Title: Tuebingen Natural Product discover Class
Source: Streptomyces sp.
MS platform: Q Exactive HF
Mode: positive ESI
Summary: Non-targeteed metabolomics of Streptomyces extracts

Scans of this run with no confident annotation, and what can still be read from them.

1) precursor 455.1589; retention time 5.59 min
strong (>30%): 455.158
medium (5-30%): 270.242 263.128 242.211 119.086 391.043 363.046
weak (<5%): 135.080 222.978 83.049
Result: Small ions: 119.086 C9H11+, 83.049 C5H7O+. No confident formula. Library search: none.

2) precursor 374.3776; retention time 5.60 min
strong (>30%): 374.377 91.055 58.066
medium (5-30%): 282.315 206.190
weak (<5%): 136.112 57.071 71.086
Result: [M]+ of C26H48N; a weak lead is benzyl-heptadecyl-dimethylazanium, CCCCCCCCCCCCCCCCC[N+](C)(C)Cc1ccccc1 or something close to it. Likely class: Benzene and substituted derivatives.
Fragment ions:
374.377 precursor
206.190 C14H24N+
136.112 C9H14N+
91.055 C7H7+
58.066 C3H8N+
Possible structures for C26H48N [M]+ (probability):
benzyl-heptadecyl-dimethylazanium, CCCCCCCCCCCCCCCCC[N+](C)(C)Cc1ccccc1 42%
CCCCCCCCCCCCCCCC(C)[N+](C)(C)Cc1ccccc1 (in silico) 6%
none of these 52%

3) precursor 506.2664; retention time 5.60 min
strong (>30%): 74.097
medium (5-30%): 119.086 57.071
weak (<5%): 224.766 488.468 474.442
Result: Small ions: 119.086 C9H11+, 74.097 C4H12N+. Tentative formulas, best first: C27H41NO6P+, score 0.38. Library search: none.

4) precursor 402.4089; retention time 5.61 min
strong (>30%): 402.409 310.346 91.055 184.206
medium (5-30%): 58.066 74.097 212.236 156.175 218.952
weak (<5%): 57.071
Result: Ion C28H52N+, likely [M]+ of C28H52N; structure open. Likely class: Benzene and substituted derivatives.
Fragment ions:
402.409 precursor
184.206 C12H26N+
156.175 C10H22N+
91.055 C7H7+
74.097 C4H12N+
58.066 C3H8N+
57.071 C4H9+
Possible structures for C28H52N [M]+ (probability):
benzyl-didecyl-methylazanium, CCCCCCCCCC[N+](C)(CCCCCCCCCC)Cc1ccccc1 44%
benzyl-dimethyl-nonadecylazanium, CCCCCCCCCCCCCCCCCCC[N+](C)(C)Cc1ccccc1 7%
none of these 49%

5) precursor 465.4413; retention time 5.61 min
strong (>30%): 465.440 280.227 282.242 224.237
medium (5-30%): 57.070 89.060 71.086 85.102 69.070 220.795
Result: Small ions: 89.060 C4H9O2+, 85.102 C6H13+, 71.086 C5H11+, 69.070 C5H9+, 57.070 C4H9+. Possible markers: 89.060 (polyethylene glycol unit). No confident formula. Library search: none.

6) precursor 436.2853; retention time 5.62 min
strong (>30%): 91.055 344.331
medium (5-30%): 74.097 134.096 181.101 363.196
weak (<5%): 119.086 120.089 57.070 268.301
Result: Small ions: 134.096 C9H12N+, 91.055 C7H7+, 74.097 C4H12N+. Possible markers: 91.055 (benzyl or tropylium). No confident formula. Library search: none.

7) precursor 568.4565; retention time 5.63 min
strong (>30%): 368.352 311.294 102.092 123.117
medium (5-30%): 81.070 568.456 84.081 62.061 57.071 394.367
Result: Ion C33H62NO6+, likely [M+H]+ of C33H61NO6; structure open.

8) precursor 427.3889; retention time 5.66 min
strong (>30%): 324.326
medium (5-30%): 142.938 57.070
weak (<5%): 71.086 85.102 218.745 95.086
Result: Composition C25H51N2O3+; not identified further.
